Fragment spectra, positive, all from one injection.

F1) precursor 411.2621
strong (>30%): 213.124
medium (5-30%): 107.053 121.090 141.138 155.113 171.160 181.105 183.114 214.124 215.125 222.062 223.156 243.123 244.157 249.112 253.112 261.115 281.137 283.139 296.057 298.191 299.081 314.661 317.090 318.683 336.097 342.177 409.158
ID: [M+H]+ of C20H34N4O5; a weak lead is CC(C)C(N)C(=O)NC(C(=O)N1CCCC1C(=O)N1CCCC1C(=O)O)C(C)C or something close to it. This scan alone may not settle the call. Elutes at 126 s.
Peak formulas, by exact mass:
  m/z 141.138 C8H17N2+
  m/z 171.160 C8H19N4+
  m/z 183.114 C9H15N2O2+
  m/z 213.124 C10H17N2O3+
  m/z 214.124 C14H16NO+
  m/z 243.123 C12H19O5+
  m/z 249.112 C14H17O4+
  m/z 281.137 C15H21O5+
  m/z 283.139 C12H19N4O4+
  m/z 298.191 C18H24N3O+
Possible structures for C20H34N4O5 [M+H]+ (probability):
  CC(C)C(N)C(=O)NC(C(=O)N1CCCC1C(=O)N1CCCC1C(=O)O)C(C)C, p=0.63
  CC(C)C(N)C(=O)N1CCCC1C(=O)OC(=O)C1CCCN1C(=O)C(N)C(C)C, p=0.06
  none of these, p=0.31

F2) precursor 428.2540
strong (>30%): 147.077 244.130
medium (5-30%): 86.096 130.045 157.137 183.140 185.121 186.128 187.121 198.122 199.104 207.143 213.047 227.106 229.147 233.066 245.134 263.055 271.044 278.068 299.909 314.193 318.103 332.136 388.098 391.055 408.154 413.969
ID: Ion C19H34N5O6+, likely [M+H]+ of C19H33N5O6; structure open. This scan alone may not settle the call. Elutes at 109 s.
Peak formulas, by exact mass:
  m/z 86.096 C5H12N+
  m/z 147.077 C5H11N2O3+
  m/z 186.128 C13H16N+
  m/z 199.104 C4H15N4O5+
  m/z 207.143 C7H19N4O3+
  m/z 227.106 C15H15O2+
  m/z 229.147 C13H17N4+
  m/z 233.066 C10H9N4O3+
  m/z 244.130 C10H18N3O4+
  m/z 314.193 C16H28NO5+
Possible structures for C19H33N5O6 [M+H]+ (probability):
  CCC(C)C(NC(=O)C(C)N)C(=O)N1CCCC1C(=O)NC(CCC(N)=O)C(=O)O (in silico), p=0.11
  CC(C)CC(NC(=O)C(C)N)C(=O)N1CCCC1C(=O)NC(CCC(N)=O)C(=O)O (in silico), p=0.07
  none of these, p=0.82

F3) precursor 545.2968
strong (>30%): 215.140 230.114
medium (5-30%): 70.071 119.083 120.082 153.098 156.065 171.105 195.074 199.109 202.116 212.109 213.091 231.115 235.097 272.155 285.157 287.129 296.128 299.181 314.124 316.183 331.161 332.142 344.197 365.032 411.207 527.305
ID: Ion C23H41N6O9+, likely [M+H]+ of C23H40N6O9; structure open. This scan alone may not settle the call. Elutes at 109 s.
Peak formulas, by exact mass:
  m/z 119.083 C4H11N2O2+
  m/z 120.082 C8H10N+
  m/z 156.065 C7H10NO3+
  m/z 199.109 C9H15N2O3+
  m/z 212.109 C14H14NO+
  m/z 213.091 C14H13O2+
  m/z 215.140 C10H19N2O3+
  m/z 230.114 C9H16N3O4+
  m/z 272.155 C7H22N5O6+
  m/z 296.128 C18H18NO3+
  m/z 314.124 C14H20NO7+
  m/z 331.161 C13H23N4O6+
Possible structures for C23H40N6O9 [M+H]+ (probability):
  CC(C)C(NC(=O)C1CCCN1C(=O)C(NC(=O)C(CCC(N)=O)NC(=O)C(N)C(C)O)C(C)O)C(=O)O (in silico), p=0.18
  none of these, p=0.82

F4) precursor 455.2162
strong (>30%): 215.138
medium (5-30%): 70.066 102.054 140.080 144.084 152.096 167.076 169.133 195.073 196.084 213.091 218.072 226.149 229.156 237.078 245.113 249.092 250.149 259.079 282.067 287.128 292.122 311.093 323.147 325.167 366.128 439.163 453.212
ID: Ion C20H31N4O8+, likely [M+H]+ of C20H30N4O8; structure open. This scan alone may not settle the call. Elutes at 124 s.
Peak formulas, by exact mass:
  m/z 70.066 C4H8N+
  m/z 102.054 C4H8NO2+
  m/z 140.080 C6H10N3O+
  m/z 169.133 C9H17N2O+
  m/z 195.073 C4H11N4O5+
  m/z 213.091 C14H13O2+
  m/z 215.138 C10H19N2O3+
  m/z 218.072 C14H8N3+
  m/z 245.113 C10H17N2O5+
  m/z 249.092 C17H13O2+
  m/z 259.079 C11H15O7+
  m/z 287.128 C17H19O4+
  m/z 311.093 C18H15O5+
  m/z 366.128 C16H20N3O7+ (loss of C4H11NO)
Possible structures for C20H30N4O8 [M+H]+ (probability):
  CC(C)C(NC(=O)C1CCCN1C(=O)C(CCC(=O)O)NC(=O)C1CCC(=O)N1)C(=O)O (in silico), p=0.13
  none of these, p=0.87

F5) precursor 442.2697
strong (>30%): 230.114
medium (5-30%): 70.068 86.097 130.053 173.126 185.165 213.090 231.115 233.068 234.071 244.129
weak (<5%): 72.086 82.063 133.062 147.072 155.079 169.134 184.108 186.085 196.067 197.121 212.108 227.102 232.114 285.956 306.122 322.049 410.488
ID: Ion C20H36N5O6+, likely [M+H]+ of C20H35N5O6; structure open. Elutes at 107 s.
Peak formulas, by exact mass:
  m/z 86.097 C5H12N+
  m/z 184.108 C8H14N3O2+
  m/z 185.165 C10H21N2O+
  m/z 213.090 C14H13O2+
  m/z 227.102 C10H15N2O4+
  m/z 230.114 C9H16N3O4+
  m/z 233.068 C10H9N4O3+
  m/z 244.129 C10H18N3O4+
Possible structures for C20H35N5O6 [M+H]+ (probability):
  CCC(C)C(N)C(=O)NC(C(=O)N1CCCC1C(=O)NC(CC(N)=O)C(=O)O)C(C)C (in silico), p=0.06
  CC(C)CC(N)C(=O)NC(C(=O)N1CCCC1C(=O)NC(CC(N)=O)C(=O)O)C(C)C (in silico), p=0.04
  none of these, p=0.90

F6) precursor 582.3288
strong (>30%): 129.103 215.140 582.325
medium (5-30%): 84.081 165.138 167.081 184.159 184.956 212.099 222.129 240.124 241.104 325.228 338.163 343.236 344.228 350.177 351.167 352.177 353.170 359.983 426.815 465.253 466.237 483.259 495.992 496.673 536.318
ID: Ion C26H44N7O8+, likely [M+H]+ of C26H43N7O8; structure open. Likely class: Polypeptides. This scan alone may not settle the call. Elutes at 105 s.
Peak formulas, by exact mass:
  m/z 84.081 C5H10N+
  m/z 129.103 C6H13N2O+
  m/z 165.138 C10H17N2+
  m/z 167.081 C8H11N2O2+
  m/z 215.140 C10H19N2O3+
  m/z 325.228 C21H29N2O+
  m/z 351.167 C16H23N4O5+
  m/z 466.237 C20H32N7O6+
  m/z 483.259 C21H35N6O7+ (loss of C5H9NO)
  m/z 536.318 C25H42N7O6+ (loss of CH2O2)
  m/z 582.325 C26H44N7O8+ precursor
Possible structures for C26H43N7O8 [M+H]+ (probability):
  CC(C)C(NC(=O)C1CCCN1C(=O)C(CCCCN)NC(=O)C(CCC(N)=O)NC(=O)C1CCC(=O)N1)C(=O)O (in silico), p=0.14
  none of these, p=0.86

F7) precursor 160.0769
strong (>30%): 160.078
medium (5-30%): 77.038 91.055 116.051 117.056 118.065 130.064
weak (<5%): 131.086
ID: Tentative composition C10H10NO+. This scan alone may not settle the call. Elutes at 120 s.
Peak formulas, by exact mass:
  m/z 77.038 C6H5+ (loss of C4H5NO)
  m/z 91.055 C7H7+ (loss of C3H3NO)
  m/z 116.051 C8H6N+ (loss of C2H4O)
  m/z 118.065 C8H8N+ (loss of C2H2O)
  m/z 130.064 C9H8N+ (loss of CH2O)
Possible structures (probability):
  Hydroxymethylquinoline, Cc1cc(O)c2ccccc2n1 as [M+H]+, p=0.32
  Echinopsine, C[n+]1ccc(O)c2ccccc21 as [M+H]+, p=0.04
  1-methyl-2-quinolinone, C[n+]1c(O)ccc2ccccc21 as [M+H]+, p=0.03
  none of these, p=0.61

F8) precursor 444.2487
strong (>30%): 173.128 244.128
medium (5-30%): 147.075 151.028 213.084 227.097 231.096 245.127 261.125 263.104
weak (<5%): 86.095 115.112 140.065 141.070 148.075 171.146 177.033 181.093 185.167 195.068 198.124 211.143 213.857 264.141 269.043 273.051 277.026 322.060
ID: Ion C19H34N5O7+, likely [M+H]+ of C19H33N5O7; structure open. This scan alone may not settle the call. Elutes at 116 s.
Peak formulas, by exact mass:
  m/z 86.095 C5H12N+
  m/z 173.128 C8H17N2O2+
  m/z 181.093 C4H13N4O4+
  m/z 185.167 C10H21N2O+
  m/z 213.084 C4H13N4O6+
  m/z 227.097 C5H15N4O6+
Possible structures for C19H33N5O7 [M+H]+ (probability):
  CC(C)C(NC(=O)C(N)C(C)O)C(=O)N1CCCC1C(=O)NC(CCC(N)=O)C(=O)O (in silico), p=0.06
  CCC(C)C(NC(=O)C(N)CO)C(=O)N1CCCC1C(=O)NC(CCC(N)=O)C(=O)O (in silico), p=0.04
  none of these, p=0.90

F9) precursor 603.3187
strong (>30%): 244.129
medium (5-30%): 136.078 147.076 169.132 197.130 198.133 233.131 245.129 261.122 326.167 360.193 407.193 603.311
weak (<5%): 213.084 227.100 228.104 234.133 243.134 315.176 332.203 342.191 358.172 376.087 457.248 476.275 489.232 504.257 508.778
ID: Likely CC(C)C(N)C(=O)N1CCCC1C(=O)NC(Cc1ccc(O)cc1)C(=O)N1CCCC1C(=O)NC(CCC(N)=O)C(=O)O or a close isomer (C29H42N6O8, [M+H]+). Elutes at 124 s.
Peak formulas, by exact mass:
  m/z 147.076 C5H11N2O3+
  m/z 197.130 C10H17N2O2+
  m/z 244.129 C10H18N3O4+
  m/z 245.129 C14H17N2O2+
  m/z 603.311 C29H43N6O8+ precursor
Possible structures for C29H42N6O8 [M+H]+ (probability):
  CC(C)C(N)C(=O)N1CCCC1C(=O)NC(Cc1ccc(O)cc1)C(=O)N1CCCC1C(=O)NC(CCC(N)=O)C(=O)O, p=0.75
  none of these, p=0.25

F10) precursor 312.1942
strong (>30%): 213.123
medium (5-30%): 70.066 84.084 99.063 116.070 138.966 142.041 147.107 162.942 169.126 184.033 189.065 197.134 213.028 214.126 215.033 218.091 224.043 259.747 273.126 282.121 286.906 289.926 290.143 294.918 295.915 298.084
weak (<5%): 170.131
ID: Likely Val-pro-pro, CC(C)C(N)C(=O)N1CCCC1C(=O)N1CCCC1C(=O)O or a close isomer (C15H25N3O4, [M+H]+). Elutes at 107 s.
Peak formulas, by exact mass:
  m/z 70.066 C4H8N+
  m/z 116.070 C5H10NO2+
  m/z 184.033 C6H6N3O4+
  m/z 213.123 C10H17N2O3+ (loss of C5H9NO)
Possible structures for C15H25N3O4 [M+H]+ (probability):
  Val-pro-pro, CC(C)C(N)C(=O)N1CCCC1C(=O)N1CCCC1C(=O)O, p=0.82
  none of these, p=0.18

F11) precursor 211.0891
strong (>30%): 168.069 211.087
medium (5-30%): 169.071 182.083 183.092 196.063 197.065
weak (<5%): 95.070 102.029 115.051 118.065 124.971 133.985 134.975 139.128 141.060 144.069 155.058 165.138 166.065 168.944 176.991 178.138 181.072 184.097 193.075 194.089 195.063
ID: [M+H]+ of C13H10N2O, probably Pyocyanin, C[n+]1c2ccccc2nc2c([O-])cccc21. Elutes at 109 s.
Peak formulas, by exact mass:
  m/z 183.092 C12H11N2+ (loss of CO)
  m/z 211.087 C13H11N2O+ precursor
Possible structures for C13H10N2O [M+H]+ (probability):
  Pyocyanin, C[n+]1c2ccccc2nc2c([O-])cccc21, p=0.89
  none of these, p=0.11

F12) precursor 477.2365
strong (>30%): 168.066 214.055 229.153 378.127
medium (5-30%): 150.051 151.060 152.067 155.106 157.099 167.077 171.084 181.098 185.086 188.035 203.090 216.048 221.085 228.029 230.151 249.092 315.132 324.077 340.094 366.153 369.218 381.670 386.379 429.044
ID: Tentative composition C20H37N4O7S+. This scan alone may not settle the call. Elutes at 120 s.
Peak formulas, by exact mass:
  m/z 150.051 C3H8N3O4+
  m/z 152.067 C3H10N3O4+
  m/z 155.106 C9H15O2+
  m/z 168.066 C8H10NO3+
  m/z 171.084 C9H15OS+
  m/z 181.098 C9H13N2O2+
  m/z 229.153 C11H21N2O3+
  m/z 230.151 C10H20N3O3+

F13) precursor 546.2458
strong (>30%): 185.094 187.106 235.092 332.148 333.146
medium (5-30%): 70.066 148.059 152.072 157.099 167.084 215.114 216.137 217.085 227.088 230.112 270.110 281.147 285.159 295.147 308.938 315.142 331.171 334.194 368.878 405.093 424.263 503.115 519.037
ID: Ion C22H36N5O11+, likely [M+H]+ of C22H35N5O11; structure open. Likely class: Polypeptides. This scan alone may not settle the call. Elutes at 103 s.
Peak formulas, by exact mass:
  m/z 70.066 C4H8N+
  m/z 152.072 C8H10NO2+
  m/z 157.099 C7H13N2O2+
  m/z 167.084 C13H11+
  m/z 215.114 C8H15N4O3+
  m/z 216.137 C14H18NO+
  m/z 230.112 C9H16N3O4+
  m/z 235.092 C8H15N2O6+
  m/z 333.146 C17H21N2O5+
  m/z 405.093 C13H17N4O11+
Possible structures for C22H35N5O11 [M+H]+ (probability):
  CC(C)C(NC(=O)C(N)CC(=O)O)C(=O)N1CCCC1C(=O)NC(CO)C(=O)NC(CCC(=O)O)C(=O)O (in silico), p=0.17
  none of these, p=0.83

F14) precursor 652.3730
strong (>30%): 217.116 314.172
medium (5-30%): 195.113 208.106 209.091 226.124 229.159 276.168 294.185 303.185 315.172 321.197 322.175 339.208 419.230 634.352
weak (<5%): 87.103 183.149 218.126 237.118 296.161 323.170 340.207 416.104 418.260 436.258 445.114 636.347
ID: Ion C30H50N7O9+, likely [M+H]+ of C30H49N7O9; structure open. Likely class: Polypeptides. Elutes at 128 s.
Peak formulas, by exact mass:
  m/z 183.149 C10H19N2O+
  m/z 195.113 C10H15N2O2+
  m/z 209.091 C10H13N2O3+
  m/z 229.159 C16H21O+
  m/z 237.118 C7H17N4O5+
  m/z 321.197 C21H25N2O+
  m/z 634.352 C30H48N7O8+ (loss of H2O)
Possible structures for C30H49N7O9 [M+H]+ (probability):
  CC(C)CC(NC(=O)C1CCCN1C(=O)C(N)CCC(N)=O)C(=O)N1CCCC1C(=O)N1CCCC1C(=O)NC(C(=O)O)C(C)O (in silico), p=0.13
  none of these, p=0.87

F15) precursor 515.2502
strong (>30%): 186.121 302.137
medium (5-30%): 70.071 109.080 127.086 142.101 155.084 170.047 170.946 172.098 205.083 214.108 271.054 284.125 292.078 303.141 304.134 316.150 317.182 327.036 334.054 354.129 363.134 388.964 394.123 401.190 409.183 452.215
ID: Ion C21H35N6O9+, likely [M+H]+ of C21H34N6O9; structure open. Likely class: Carboxylic acids and derivatives. This scan alone may not settle the call. Elutes at 104 s.
Peak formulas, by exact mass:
  m/z 127.086 C6H11N2O+
  m/z 155.084 C12H11+
  m/z 172.098 C8H14NO3+
  m/z 284.125 C12H18N3O5+
  m/z 316.150 C13H22N3O6+
  m/z 409.183 C17H25N6O6+
  m/z 452.215 C20H30N5O7+ (loss of CH5NO2)
Possible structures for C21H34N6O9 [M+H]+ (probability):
  CC(C)C(NC(=O)C(N)CC(N)=O)C(=O)N1CCCC1C(=O)NCC(=O)NC(CCC(=O)O)C(=O)O (in silico), p=0.17
  none of these, p=0.83

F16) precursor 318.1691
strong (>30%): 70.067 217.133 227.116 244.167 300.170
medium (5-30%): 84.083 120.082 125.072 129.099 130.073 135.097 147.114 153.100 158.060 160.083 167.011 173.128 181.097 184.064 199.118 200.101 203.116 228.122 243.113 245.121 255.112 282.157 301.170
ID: Tentative composition C18H24NO4+. This scan alone may not settle the call. Much of the strong signal is not assigned to this ion. Elutes at 121 s.

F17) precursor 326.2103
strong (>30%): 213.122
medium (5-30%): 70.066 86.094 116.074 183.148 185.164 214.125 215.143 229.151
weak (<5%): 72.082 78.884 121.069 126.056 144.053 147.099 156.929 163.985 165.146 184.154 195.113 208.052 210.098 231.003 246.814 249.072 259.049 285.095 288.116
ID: [M+H]+ of C16H27N3O4; a weak lead is Ile-Pro-Pro, CCC(C)C(N)C(=O)N1CCCC1C(=O)N1CCCC1C(=O)O or something close to it. Likely class: Polypeptides. Elutes at 121 s.
Peak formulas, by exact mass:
  m/z 70.066 C4H8N+
  m/z 183.148 C10H19N2O+
  m/z 185.164 C10H21N2O+
  m/z 213.122 C10H17N2O3+
  m/z 215.143 C15H19O+
Possible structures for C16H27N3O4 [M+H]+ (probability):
  Ile-Pro-Pro, CCC(C)C(N)C(=O)N1CCCC1C(=O)N1CCCC1C(=O)O, p=0.32
  Leu-Pro-Pro, CC(C)CC(N)C(=O)N1CCCC1C(=O)N1CCCC1C(=O)O, p=0.26
  none of these, p=0.42

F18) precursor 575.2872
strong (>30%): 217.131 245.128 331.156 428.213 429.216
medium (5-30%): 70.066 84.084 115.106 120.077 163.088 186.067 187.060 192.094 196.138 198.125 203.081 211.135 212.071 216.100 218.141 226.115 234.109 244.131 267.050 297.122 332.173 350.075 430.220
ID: Likely NC(=O)CCC(NC(=O)C1CCCN1C(=O)C1CCCN1C(=O)C(N)Cc1ccccc1)C(=O)NC(CO)C(=O)O or a close isomer (C27H38N6O8, [M+H]+). Likely class: Polypeptides. This scan alone may not settle the call. Elutes at 120 s.
Peak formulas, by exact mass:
  m/z 70.066 C4H8N+
  m/z 120.077 C3H10N3O2+
  m/z 163.088 C9H11N2O+
  m/z 196.138 C5H18N5O3+
  m/z 198.125 C9H16N3O2+
  m/z 203.081 C11H11N2O2+
  m/z 211.135 C12H19O3+
  m/z 212.071 C13H10NO2+
  m/z 218.141 C11H16N5+
  m/z 226.115 C5H16N5O5+
  m/z 234.109 C8H16N3O5+
  m/z 245.128 C14H17N2O2+
  m/z 350.075 C13H12N5O7+
Possible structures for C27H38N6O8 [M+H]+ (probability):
  NC(=O)CCC(NC(=O)C1CCCN1C(=O)C1CCCN1C(=O)C(N)Cc1ccccc1)C(=O)NC(CO)C(=O)O, p=0.70
  none of these, p=0.30

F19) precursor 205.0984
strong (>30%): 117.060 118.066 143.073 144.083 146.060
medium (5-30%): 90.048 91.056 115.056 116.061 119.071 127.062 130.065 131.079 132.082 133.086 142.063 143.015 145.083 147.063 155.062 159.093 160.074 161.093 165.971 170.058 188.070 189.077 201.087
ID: [M+H]+ of C11H12N2O2, probably Tryptophan, NC(Cc1c[nH]c2ccccc12)C(=O)O. Likely class: Indoles and derivatives. Elutes at 96 s.
Peak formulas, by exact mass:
  m/z 91.056 C7H7+
  m/z 115.056 C9H7+ (loss of C2H6N2O2)
  m/z 118.066 C8H8N+ (piece *c1c[nH]c2ccccc12)
  m/z 130.065 C9H8N+ indolylmethyl (quinolinium)
  m/z 132.082 C9H10N+ (piece *Cc1c[nH]c2ccccc12)
  m/z 142.063 C10H8N+ (loss of CH5NO2)
  m/z 146.060 C9H8NO+ (loss of C2H5NO)
  m/z 155.062 C10H7N2+ (loss of CH6O2)
  m/z 159.093 C10H11N2+ tryptophan immonium
  m/z 160.074 C10H10NO+ (loss of CH3NO)
  m/z 170.058 C11H8NO+ (loss of H2O + NH3)
  m/z 188.070 C11H10NO2+ (loss of NH3)
Possible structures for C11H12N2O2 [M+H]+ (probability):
  Tryptophan, NC(Cc1c[nH]c2ccccc12)C(=O)O, p=0.71
  none of these, p=0.29

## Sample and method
Source: Pseudomonas aeruginosa
MS platform: microTOF LC
Sample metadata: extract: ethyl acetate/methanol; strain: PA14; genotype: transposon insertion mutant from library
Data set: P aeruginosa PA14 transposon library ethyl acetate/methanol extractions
